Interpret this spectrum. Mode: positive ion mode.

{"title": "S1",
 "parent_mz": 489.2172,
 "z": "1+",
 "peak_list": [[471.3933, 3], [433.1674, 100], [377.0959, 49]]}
Tentative formulas, best first: C32H29N2O3+ (47% of fragment height). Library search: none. tR 452 s.

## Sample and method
Sample origin: Homo sapiens
Instrument: LTQ Velos ETD
Study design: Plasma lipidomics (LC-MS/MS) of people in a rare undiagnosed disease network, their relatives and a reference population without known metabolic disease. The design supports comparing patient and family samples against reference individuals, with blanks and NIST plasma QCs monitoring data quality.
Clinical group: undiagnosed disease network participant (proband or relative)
Material: blood plasma
Method: LC-MS/MS lipidomics positive mode
Title: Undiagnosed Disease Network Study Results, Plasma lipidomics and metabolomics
